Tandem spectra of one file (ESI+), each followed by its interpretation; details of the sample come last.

Scan(spectrum="S1", precursor_mz=422.1803, peaks=[(422.1807,999,"precursor"),(260.1289,900,"C15H18NO3+"),(242.1190,802,"C15H16NO2+"),(207.1407,705),(225.1483,686,"C13H21O3+"),(134.0591,638,"C8H8NO+"),(243.1609,574,"C13H23O4+"),(188.0712,401,"C11H10NO2+"),(179.1438,335,"C12H19O+"),(243.1235,261),(260.0981,193),(212.0727,184,"C13H10NO2+"),(123.0806,153,"C8H11O+"),(161.1344,151)])
Annotation: C21H28NO8+; most likely C21H27NO8 as [M+H]+. No structure assigned. Class: Quinolines and derivatives. A better scan would help confirm this. Confidence 0.87. Elutes at 2.2 min.
Possible structures for C21H27NO8 [M+H]+ (probability): 0.11 COc1c2c(nc3ccccc13)OC(C)(C)C(OC1OC(CO)C(O)C(O)C1O)C2 (in silico); 0.89 not listed

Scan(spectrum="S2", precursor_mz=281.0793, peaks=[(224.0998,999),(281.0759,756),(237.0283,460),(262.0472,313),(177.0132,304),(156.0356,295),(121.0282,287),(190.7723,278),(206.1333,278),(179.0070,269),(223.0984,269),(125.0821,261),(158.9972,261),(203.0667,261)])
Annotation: Best ion formula, uncertain: C15H14NaO4+. Another ion of the same compound would help confirm this. Elutes at 2.2 min.

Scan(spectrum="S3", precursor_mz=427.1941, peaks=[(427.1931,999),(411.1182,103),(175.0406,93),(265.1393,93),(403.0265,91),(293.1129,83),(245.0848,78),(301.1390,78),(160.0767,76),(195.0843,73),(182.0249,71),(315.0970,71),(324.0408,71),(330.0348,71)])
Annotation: Ion formula C19H32NaO9+; adduct and structure open. Another ion of the same compound would help confirm this. Elutes at 2.3 min.

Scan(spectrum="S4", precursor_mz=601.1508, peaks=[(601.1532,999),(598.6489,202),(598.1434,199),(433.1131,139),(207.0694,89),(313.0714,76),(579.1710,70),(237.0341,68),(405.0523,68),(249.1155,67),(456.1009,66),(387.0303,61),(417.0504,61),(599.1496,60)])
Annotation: Best ion formula, uncertain: C27H30NaO14+. Elutes at 2.3 min.

Scan(spectrum="S5", precursor_mz=313.0923, peaks=[(151.0391,999,"C8H7O3+"),(152.0442,189),(127.0370,148),(295.0917,148),(169.0487,118,"C8H9O4+"),(149.0593,103,"C9H9O2+"),(145.0481,81),(311.0867,79),(145.8471,62),(175.0332,62),(276.0697,62),(313.0898,62),(119.0888,60),(253.0658,58)])
Annotation: C14H17O8+; most likely C14H16O8 as [M+H]+. No structure assigned. A better scan would help confirm this. Confidence 0.70. Elutes at 2.3 min.

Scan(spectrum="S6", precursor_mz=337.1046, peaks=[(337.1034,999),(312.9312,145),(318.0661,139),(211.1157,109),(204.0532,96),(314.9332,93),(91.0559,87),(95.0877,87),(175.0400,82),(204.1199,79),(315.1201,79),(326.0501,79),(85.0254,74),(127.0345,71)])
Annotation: Best ion formula, uncertain: C18H18NaO5+. Elutes at 2.3 min.

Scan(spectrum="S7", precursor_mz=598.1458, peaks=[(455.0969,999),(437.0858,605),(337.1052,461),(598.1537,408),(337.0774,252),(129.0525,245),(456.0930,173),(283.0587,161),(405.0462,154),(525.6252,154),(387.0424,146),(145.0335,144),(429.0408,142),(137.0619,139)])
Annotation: Not annotated. Elutes at 2.3 min.

Scan(spectrum="S8", precursor_mz=559.2283, peaks=[(559.2287,999,"precursor"),(207.0650,552,"C11H11O4+"),(175.0396,247,"C10H7O3+"),(160.0756,223,"C10H10NO+"),(147.0438,101,"C9H7O2+"),(191.1176,97,"C11H15N2O+"),(148.0765,88,"C9H10NO+"),(208.0683,76),(366.1382,59,"C14H24NO10+"),(556.1323,43),(161.0812,40),(528.1743,38),(306.0177,34),(338.1274,30)])
Annotation: C28H35N2O10+; most likely C28H34N2O10 as [M+H]+. No structure assigned. Confidence 0.77. Elutes at 2.4 min.
Possible structures for C28H34N2O10 [M+H]+ (probability): 0.16 CNCCc1c[nH]c2ccc(OC3OC(COC(=O)C=Cc4cc(OC)c(O)c(OC)c4)C(O)C(O)C3O)cc12 (in silico); 0.84 not listed

Scan(spectrum="S9", precursor_mz=566.2227, peaks=[(224.1042,999),(337.1040,951),(242.1171,721,"C15H16NO2+"),(207.0629,690),(177.0565,464,"C10H9O3+"),(225.1146,293),(160.0760,262,"C10H10NO+"),(105.0349,230,"C7H5O+"),(229.0931,230,"C7H17O8+"),(313.0644,222),(147.0448,198,"C9H7O2+"),(379.0958,198),(259.0992,194),(564.1898,182)])
Annotation: C27H36NO12+; most likely C27H35NO12 as [M+H]+. No structure assigned. A better scan would help confirm this. Confidence 0.84. Elutes at 2.4 min.

Scan(spectrum="S10", precursor_mz=205.0502, peaks=[(205.0511,999,"precursor"),(175.0409,231,"C10H7O3+ (CH2O lost)"),(147.0454,121,"C9H7O2+ (C2H2O2 lost)"),(162.0310,104),(176.0424,61),(190.0306,38),(203.0338,36),(119.0505,35,"C8H7O+ (C3H2O3 lost)"),(183.0345,33),(192.0744,29),(121.0648,28,"C8H9O+ (C3O3 lost)"),(146.0324,28),(133.1393,26),(134.0392,25)])
Annotation: Ion formula C11H9O4+; adduct and structure open. A better scan would help confirm this. Confidence 0.98. Elutes at 2.4 min.
Possible structures for C11H8O4 [M+H]+ (probability): 0.10 7-methoxy-2-oxo-2H-chromene-8-carbaldehyde, COc1ccc2ccc(=O)oc2c1C=O; 0.90 not listed

Scan(spectrum="S11", precursor_mz=391.1411, peaks=[(229.0854,999,"C14H13O3+"),(230.0960,338),(270.1122,267),(229.1214,233,"C15H17O2+"),(245.0815,218,"C14H13O4+"),(175.0362,203),(187.0422,176),(246.0802,146),(373.1326,146),(261.0281,120),(176.0691,113),(285.0649,113),(131.0798,109),(333.0958,109,"C17H17O7+ (C3H6O lost)")])
Annotation: Best ion formula, uncertain: C20H23O8+. A better scan would help confirm this. Confidence 0.89. Elutes at 2.4 min.

Scan(spectrum="S12", precursor_mz=222.0765, peaks=[(205.0515,999,"C11H9O4+ (NH3 lost)"),(203.1806,291),(175.0382,167,"C10H7O3+ (CH5NO lost)"),(147.0416,77),(206.0514,77),(134.0350,66),(123.1138,52),(161.0592,49,"C10H9O2+ (CH3NO2 lost)"),(199.9967,41),(207.0621,41),(162.0274,31),(174.0583,27),(159.9698,24),(148.0867,24)])
Annotation: Best ion formula, uncertain: C11H12NO4+. Confidence 0.60. Elutes at 2.4 min.

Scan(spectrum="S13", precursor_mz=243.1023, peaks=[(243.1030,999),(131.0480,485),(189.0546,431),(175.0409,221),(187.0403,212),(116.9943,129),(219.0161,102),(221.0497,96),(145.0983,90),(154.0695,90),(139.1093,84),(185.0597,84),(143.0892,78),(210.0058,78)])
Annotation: Ion formula C15H15O3+; adduct and structure open. Elutes at 2.4 min.

Scan(spectrum="S14", precursor_mz=602.2212, peaks=[(234.1129,999,"C13H16NO3+"),(602.2242,739,"precursor"),(396.1631,184),(235.1171,135),(190.0854,96,"C11H12NO2+"),(207.0668,64,"C11H11O4+"),(189.0781,49),(191.0897,40),(292.0596,40,"C17H10NO4+"),(397.1729,30),(216.1031,26),(175.0428,25),(175.0659,22)])
Annotation: Best ion formula, uncertain: C30H36NO12+. Confidence 0.65. Elutes at 2.4 min.

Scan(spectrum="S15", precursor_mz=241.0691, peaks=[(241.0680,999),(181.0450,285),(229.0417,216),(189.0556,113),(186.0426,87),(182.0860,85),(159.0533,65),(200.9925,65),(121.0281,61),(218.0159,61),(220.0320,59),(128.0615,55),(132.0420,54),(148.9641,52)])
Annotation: Ion formula C9H14NaO6+; adduct and structure open. A better scan would help confirm this. Elutes at 2.5 min.

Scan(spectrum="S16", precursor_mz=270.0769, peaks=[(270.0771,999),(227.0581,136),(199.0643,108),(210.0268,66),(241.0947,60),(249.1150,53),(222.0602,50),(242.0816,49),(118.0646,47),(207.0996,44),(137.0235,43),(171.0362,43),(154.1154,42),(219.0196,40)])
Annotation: Best ion formula, uncertain: C15H12NO4+. Elutes at 2.5 min.

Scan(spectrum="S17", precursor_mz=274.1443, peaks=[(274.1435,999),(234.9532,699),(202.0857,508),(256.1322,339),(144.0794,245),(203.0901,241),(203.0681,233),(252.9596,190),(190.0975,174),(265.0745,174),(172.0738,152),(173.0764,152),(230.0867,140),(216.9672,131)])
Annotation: Best ion formula, uncertain: C16H20NO3+. Much of the strong signal is not assigned to this ion. Elutes at 2.5 min.

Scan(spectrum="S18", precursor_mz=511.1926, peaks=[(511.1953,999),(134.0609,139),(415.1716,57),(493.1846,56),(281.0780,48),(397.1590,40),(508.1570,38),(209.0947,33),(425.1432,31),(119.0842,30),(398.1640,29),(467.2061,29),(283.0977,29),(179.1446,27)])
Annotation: Best ion formula, uncertain: C26H32NaO9+. A better scan would help confirm this. Elutes at 2.5 min.

Scan(spectrum="S19", precursor_mz=306.1242, peaks=[(306.1262,999,"precursor"),(249.1022,481,"C16H13N2O+ (C2H3NO lost)"),(130.0656,392,"C9H8N+"),(259.0949,212),(282.0937,116),(201.0848,107),(223.0802,96),(250.1033,92),(192.0782,75,"C9H10N3O2+"),(222.0903,75,"C15H12NO+ (C3H4N2O lost)"),(209.1395,72),(251.0942,69),(165.0724,68),(198.0784,68)])
Annotation: C18H16N3O2+; most likely C18H15N3O2 as [M+H]+. No structure assigned. A better scan would help confirm this. Confidence 0.74. Elutes at 2.6 min.

Scan(spectrum="S20", precursor_mz=259.0973, peaks=[(259.0972,999,"precursor"),(229.0511,312,"C13H9O4+ (C2H6 lost)"),(205.0523,106),(189.0559,81,"C11H9O3+ (C4H6O lost)"),(201.0553,66,"C12H9O3+ (C3H6O lost)"),(227.0697,64,"C14H11O3+ (CH4O lost)"),(244.0734,60),(217.0533,55),(243.0655,45,"C14H11O4+ (CH4 lost)"),(188.0744,43),(217.0836,43),(230.0554,40),(226.0682,31),(229.0861,31,"C14H13O3+ (CH2O lost)")])
Annotation: C15H15O4+; most likely C15H14O4 as [M+H]+. No structure assigned. Confidence 0.87. Elutes at 2.6 min.
Possible structures for C15H14O4 [M+H]+ (probability): 0.24 Xanthoxyletin, COc1c2c(cc3oc(=O)ccc13)OC(C)(C)C=C2; 0.07 5-Methoxyseselin, COc1cc2c(c3oc(=O)ccc13)C=CC(C)(C)O2; 0.69 not listed

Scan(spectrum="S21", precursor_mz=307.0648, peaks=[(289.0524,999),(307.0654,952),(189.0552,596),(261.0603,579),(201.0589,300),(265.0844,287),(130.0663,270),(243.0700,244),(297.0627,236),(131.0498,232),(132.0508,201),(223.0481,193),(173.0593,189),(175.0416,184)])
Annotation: Ion formula C15H15O5S+; adduct and structure open. A better scan would help confirm this. Elutes at 2.6 min.

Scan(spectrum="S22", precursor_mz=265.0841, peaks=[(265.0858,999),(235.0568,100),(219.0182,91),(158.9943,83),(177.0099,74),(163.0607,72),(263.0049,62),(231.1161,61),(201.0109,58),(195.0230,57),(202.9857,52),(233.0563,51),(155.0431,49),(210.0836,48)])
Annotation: Ion formula C15H14NaO3+; adduct and structure open. Another ion of the same compound would help confirm this. Elutes at 2.6 min.

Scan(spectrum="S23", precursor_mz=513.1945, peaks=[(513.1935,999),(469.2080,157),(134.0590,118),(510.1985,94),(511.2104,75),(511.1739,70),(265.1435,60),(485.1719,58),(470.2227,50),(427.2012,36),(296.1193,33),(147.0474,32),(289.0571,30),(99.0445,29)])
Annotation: Best ion formula, uncertain: C22H34NaO12+. A better scan would help confirm this. Elutes at 2.6 min.

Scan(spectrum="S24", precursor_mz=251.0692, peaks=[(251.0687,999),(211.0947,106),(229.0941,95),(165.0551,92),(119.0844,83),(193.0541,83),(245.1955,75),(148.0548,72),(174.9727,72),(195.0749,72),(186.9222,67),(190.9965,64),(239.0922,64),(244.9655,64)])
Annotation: Ion formula C14H12NaO3+; adduct and structure open. Another ion of the same compound would help confirm this. Elutes at 2.7 min.

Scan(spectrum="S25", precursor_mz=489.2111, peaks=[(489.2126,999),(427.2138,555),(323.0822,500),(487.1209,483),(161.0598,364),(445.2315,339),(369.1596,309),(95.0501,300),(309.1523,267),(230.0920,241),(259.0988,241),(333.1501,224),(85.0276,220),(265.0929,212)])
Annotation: Ion formula C26H33O9+; adduct and structure open. A better scan would help confirm this. Much of the strong signal is not assigned to this ion. Elutes at 2.7 min.

Scan(spectrum="S26", precursor_mz=495.1484, peaks=[(495.1479,999,"precursor"),(409.1101,711,"C17H22NaO10+ (C4H6O2 lost)"),(251.0650,123),(410.1159,89),(349.1096,79,"C12H22NaO10+"),(409.0592,75),(169.0464,73,"C6H10NaO4+"),(207.0671,73,"C11H11O4+"),(392.1075,70),(317.0738,64,"C9H17O12+"),(259.0936,55,"C13H16NaO4+"),(493.1522,50),(411.1181,48),(85.0304,47)])
Annotation: [M+Na]+ of C21H28O12; a weak lead is COc1cc(C=CC(=O)OCC2OC(OC(C)(C)C(=O)O)C(O)C(O)C2O)cc(OC)c1O or something close to it. Class: Cinnamic acids and derivatives. A better scan would help confirm this. Confidence 0.69. Elutes at 2.8 min.
Possible structures for C21H28O12 [M+Na]+ (probability): 0.69 COc1cc(C=CC(=O)OCC2OC(OC(C)(C)C(=O)O)C(O)C(O)C2O)cc(OC)c1O; 0.31 not listed

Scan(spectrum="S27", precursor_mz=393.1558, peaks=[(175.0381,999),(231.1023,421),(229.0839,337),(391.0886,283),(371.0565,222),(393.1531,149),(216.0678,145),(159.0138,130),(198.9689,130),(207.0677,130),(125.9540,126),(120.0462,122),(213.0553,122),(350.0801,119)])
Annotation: Ion formula C20H25O8+; adduct and structure open. A better scan would help confirm this. Elutes at 2.9 min.

Scan(spectrum="S28", precursor_mz=493.1362, peaks=[(245.0823,999,"C14H13O4+"),(175.0392,229,"C10H7O3+"),(493.1352,150,"precursor"),(246.0777,148),(159.0179,142),(227.0702,127,"C14H11O3+"),(243.0831,127,"C18H11O+"),(360.2063,124),(478.7196,124),(203.0784,119),(183.0664,116,"C9H11O4+"),(176.0415,111),(392.8744,97),(431.8487,95)])
Annotation: Ion formula C23H25O12+; adduct and structure open. A better scan would help confirm this. Confidence 0.94. Elutes at 2.9 min.

Scan(spectrum="S29", precursor_mz=183.1499, peaks=[(156.1397,999,"C9H18NO+ (HCN lost)"),(183.1505,472,"precursor"),(170.0444,218),(141.9552,134),(113.9628,128),(85.0688,114),(97.9735,92),(84.9613,89),(161.0379,87),(177.0501,87),(128.0038,81),(133.9812,75),(172.0055,73),(176.9785,67)])
Annotation: C10H19N2O+; most likely C10H18N2O as [M+H]+. No structure assigned. A better scan would help confirm this. Confidence 0.86. Elutes at 2.9 min.

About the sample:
Organism or sample type: Citrus sinensis
Acquired on: maXis 4G
Preparation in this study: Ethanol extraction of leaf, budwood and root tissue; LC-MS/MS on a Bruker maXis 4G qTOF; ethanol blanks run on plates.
Disease rating: 3.5
Setting: orchard grove
Strain: Parson Brown scion
Genotype: rootstock Sour Orange
Health: Sick
Extract: ethanol
Material: Roots
Data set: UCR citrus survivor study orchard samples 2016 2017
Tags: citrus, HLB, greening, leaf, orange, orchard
